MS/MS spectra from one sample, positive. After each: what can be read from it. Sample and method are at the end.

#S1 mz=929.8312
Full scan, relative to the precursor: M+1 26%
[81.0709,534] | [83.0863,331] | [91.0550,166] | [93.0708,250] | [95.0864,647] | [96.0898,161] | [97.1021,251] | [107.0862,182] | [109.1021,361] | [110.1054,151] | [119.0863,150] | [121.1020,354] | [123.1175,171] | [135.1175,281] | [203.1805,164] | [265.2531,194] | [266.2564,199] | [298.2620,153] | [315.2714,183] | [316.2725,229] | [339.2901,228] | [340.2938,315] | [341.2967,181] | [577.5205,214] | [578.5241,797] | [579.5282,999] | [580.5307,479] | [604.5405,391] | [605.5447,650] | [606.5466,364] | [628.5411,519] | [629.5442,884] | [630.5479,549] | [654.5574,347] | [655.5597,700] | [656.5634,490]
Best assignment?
Tentative composition C58H109N2O6+. Another ion of the same compound would help confirm this. Confidence 0.85. It comes off at 17.0 min. Collision energy 25.
Peak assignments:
- 81.0709 C6H9+
- 83.0863 C6H11+
- 91.0550 C7H7+
- 93.0708 C7H9+
- 95.0864 C7H11+
- 97.1021 C7H13+
- 107.0862 C8H11+
- 109.1021 C8H13+
- 119.0863 C9H11+
- 121.1020 C9H13+
- 123.1175 C9H15+
- 135.1175 C10H15+
- 203.1805 C15H23+
- 315.2714 C22H35O+
- 341.2967 C23H37N2+
- 577.5205 C32H69N2O6+
- 605.5447 C38H71NO4+•
- 629.5442 C40H71NO4+•
- 655.5597 C42H73NO4+•

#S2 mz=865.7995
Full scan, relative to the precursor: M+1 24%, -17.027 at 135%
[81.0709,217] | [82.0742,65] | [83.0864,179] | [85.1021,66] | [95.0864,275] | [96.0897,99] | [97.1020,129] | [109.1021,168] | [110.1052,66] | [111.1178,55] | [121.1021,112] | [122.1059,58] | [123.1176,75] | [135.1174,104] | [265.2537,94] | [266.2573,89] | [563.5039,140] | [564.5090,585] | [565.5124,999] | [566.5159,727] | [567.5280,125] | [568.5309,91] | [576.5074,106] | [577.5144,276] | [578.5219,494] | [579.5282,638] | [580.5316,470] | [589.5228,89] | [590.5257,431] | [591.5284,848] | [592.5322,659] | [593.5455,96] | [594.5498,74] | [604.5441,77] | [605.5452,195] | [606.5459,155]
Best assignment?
The ion is C56H106NaO4+. Another ion of the same compound would help confirm this. It comes off at 17.0 min. Collision energy 25.

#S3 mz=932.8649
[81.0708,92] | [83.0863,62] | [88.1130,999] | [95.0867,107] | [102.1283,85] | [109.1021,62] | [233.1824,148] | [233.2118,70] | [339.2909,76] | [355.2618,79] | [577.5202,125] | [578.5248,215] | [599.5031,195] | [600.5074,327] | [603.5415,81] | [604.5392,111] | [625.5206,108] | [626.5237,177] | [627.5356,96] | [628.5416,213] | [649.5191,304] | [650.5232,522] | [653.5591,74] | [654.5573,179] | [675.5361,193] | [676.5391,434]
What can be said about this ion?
The ion is C59H114NO6+. This scan alone may not settle the call. The spectrum may be mixed. It comes off at 17.0 min. Collision energy 25.

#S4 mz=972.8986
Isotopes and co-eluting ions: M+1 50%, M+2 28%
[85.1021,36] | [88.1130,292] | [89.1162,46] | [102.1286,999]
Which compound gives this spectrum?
Tentative composition C62H118NO6+. Likely class: Glycerolipids. Confidence 0.83. It comes off at 17.0 min. Collision energy 25.

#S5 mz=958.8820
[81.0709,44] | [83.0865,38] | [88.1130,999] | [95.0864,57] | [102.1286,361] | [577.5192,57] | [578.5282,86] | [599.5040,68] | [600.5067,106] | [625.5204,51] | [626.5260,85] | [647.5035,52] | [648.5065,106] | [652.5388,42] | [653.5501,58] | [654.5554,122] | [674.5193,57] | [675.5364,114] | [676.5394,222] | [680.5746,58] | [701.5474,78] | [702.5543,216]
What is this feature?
Tentative composition C61H116NO6+. This scan alone may not settle the call. Confidence 0.90. The spectrum may be mixed. It comes off at 17.0 min. Collision energy 25.
Peak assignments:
- 81.0709 C6H9+
- 95.0864 C7H11+

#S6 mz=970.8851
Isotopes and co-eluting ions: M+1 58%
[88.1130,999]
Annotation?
Tentative composition C62H116NO6+. This scan alone may not settle the call. Confidence 0.89. It comes off at 17.0 min. Collision energy 25.

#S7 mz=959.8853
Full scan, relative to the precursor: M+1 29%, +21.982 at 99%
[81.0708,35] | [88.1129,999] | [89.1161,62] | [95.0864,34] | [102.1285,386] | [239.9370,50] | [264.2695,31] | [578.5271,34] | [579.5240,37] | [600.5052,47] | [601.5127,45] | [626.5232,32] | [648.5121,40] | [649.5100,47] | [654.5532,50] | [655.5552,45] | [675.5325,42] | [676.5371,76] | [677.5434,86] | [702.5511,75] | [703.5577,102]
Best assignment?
Tentative composition C61H116NO6+. The selected precursor is its M+1 isotope peak. Confidence 0.90. It comes off at 17.0 min. Collision energy 25.

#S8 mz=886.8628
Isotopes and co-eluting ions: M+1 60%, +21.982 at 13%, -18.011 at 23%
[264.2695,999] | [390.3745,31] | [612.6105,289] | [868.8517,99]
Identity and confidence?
Tentative composition C58H112NO4+. It comes off at 17.0 min. Collision energy 25.

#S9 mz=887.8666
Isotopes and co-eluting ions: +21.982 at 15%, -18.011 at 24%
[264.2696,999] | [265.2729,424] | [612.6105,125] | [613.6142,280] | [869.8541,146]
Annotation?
Tentative composition C58H112NO4+. The selected precursor is its M+1 isotope peak. It comes off at 17.0 min. Collision energy 25.

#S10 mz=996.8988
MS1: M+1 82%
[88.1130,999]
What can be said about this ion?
Tentative composition C62H119NNaO6+. Another ion of the same compound would help confirm this. Confidence 0.69. It comes off at 17.0 min. Collision energy 25.
Peak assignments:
- 88.1130 C5H14N+

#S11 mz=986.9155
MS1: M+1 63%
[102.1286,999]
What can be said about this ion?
Tentative composition C63H120NO6+. Likely class: Glycerolipids. Confidence 0.81. It comes off at 17.0 min. Collision energy 25.

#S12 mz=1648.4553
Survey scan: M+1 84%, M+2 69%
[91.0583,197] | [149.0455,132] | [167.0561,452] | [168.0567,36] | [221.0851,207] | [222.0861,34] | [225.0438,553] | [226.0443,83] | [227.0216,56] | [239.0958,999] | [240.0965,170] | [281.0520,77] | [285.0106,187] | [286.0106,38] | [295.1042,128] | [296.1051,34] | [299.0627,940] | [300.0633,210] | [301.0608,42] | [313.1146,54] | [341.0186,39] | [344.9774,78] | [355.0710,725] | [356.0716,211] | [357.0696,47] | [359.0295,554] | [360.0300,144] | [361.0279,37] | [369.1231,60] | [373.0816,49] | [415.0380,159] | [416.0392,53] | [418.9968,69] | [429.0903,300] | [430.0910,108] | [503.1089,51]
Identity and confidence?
Reads as siloxane background ion. Confidence 0.95. It comes off at 17.1 min. Collision energy 25.

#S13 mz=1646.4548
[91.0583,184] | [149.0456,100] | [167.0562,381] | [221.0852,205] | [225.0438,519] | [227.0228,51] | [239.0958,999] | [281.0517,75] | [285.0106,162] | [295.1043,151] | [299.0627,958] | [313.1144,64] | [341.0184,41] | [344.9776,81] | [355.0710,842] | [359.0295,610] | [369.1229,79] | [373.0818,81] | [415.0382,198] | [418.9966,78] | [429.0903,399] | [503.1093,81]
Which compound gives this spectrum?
Reads as siloxane background ion. Confidence 0.95. It comes off at 17.1 min. Collision energy 25.

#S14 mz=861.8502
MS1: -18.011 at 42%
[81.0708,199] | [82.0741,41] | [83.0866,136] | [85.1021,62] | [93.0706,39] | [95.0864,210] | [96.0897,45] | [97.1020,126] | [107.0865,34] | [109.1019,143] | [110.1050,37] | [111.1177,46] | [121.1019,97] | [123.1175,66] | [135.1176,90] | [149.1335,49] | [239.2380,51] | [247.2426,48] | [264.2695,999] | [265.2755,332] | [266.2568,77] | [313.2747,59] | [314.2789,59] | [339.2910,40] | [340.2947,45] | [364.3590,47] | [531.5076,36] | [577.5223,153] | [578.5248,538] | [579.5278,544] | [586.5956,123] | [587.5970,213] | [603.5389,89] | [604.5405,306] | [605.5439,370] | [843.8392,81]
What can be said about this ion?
The ion is C56H110NO4+. The selected precursor is its M+1 isotope peak. It comes off at 17.1 min. Collision energy 25.

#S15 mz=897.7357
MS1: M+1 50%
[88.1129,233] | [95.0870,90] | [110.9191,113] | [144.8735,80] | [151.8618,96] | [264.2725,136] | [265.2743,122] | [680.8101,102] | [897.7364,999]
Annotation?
The ion is C55H102KO6+. Another ion of the same compound would help confirm this. It comes off at 17.1 min. Collision energy 25.

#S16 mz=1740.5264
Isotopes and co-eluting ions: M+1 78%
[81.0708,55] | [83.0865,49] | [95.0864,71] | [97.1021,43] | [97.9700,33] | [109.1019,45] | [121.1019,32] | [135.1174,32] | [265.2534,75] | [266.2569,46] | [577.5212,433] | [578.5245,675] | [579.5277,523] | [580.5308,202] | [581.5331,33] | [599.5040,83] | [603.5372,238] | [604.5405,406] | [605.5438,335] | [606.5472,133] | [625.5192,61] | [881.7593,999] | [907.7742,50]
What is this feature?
The ion is C110H204NaO12+. Another ion of the same compound would help confirm this. Much of the strong signal is not assigned to this ion. It comes off at 17.1 min. Collision energy 25.

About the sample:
Sample origin: Mus musculus
Instrument: Thermo Q Exactive Plus Orbitrap
Material: liver
Method: positive mode, reversed phase C18
Genotype: LBP overexpression knock-in (LBP KI/KI)
Treatment: high-fat diet
Time: 16 weeks
This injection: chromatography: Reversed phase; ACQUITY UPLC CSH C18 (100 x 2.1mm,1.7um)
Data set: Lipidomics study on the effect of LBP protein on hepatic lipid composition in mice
